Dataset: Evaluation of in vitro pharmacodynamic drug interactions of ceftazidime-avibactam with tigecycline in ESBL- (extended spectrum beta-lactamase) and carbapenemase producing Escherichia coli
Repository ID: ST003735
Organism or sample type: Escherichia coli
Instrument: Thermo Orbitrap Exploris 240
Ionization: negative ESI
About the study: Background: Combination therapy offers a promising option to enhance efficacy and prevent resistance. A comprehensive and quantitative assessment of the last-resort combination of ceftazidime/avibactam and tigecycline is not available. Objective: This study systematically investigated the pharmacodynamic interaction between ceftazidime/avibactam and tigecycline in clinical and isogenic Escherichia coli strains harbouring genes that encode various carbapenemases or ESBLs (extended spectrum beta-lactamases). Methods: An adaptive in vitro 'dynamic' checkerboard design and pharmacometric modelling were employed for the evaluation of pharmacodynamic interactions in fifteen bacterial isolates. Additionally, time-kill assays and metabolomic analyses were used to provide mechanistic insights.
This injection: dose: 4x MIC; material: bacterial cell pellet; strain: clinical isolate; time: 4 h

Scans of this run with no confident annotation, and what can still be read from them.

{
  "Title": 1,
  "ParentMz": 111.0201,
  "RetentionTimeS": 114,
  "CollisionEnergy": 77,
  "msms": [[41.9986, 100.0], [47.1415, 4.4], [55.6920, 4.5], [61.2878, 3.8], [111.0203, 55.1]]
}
The ion is C4H3N2O2-. A better scan would help confirm this.

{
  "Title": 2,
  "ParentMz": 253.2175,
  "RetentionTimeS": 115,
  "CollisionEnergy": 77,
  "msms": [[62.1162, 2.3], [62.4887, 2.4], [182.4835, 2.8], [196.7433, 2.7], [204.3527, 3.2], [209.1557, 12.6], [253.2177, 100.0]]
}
The ion is C16H29O2-. A better scan would help confirm this.

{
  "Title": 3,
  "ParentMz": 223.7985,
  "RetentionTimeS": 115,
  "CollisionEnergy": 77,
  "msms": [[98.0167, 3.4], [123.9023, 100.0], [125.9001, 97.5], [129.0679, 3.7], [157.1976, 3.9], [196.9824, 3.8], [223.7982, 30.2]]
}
Reads as inorganic or metal-containing ion. A better scan would help confirm this.

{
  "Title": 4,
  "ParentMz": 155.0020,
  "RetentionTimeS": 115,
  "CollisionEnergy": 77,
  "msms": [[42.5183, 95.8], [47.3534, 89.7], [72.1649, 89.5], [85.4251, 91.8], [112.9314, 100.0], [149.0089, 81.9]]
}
Tentative composition C3H7O5S-. A better scan would help confirm this. Much of the strong signal is not assigned to this ion.

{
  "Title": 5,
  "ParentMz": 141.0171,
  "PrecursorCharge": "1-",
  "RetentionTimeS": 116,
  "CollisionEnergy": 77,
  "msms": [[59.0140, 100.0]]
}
Tentative composition C4H6NaO4-. Another ion of the same compound would help confirm this.

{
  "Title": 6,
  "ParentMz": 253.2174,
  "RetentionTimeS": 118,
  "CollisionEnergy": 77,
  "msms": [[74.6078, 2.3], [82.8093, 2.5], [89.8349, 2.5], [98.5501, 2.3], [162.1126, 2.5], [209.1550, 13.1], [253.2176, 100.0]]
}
Ion C16H29O2-, likely [M-H]- of C16H30O2; structure open. A better scan would help confirm this.

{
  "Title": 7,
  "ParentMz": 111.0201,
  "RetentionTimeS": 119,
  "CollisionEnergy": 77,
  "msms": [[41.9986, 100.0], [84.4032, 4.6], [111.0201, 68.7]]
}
The ion is C4H3N2O2-. A better scan would help confirm this.

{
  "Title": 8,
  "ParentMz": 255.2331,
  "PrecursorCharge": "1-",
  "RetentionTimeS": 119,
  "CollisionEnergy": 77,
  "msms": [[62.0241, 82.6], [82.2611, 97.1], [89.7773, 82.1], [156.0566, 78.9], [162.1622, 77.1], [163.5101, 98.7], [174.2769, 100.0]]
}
The ion is C16H31O2-. Possibly formed in the source. Much of the strong signal is not assigned to this ion.
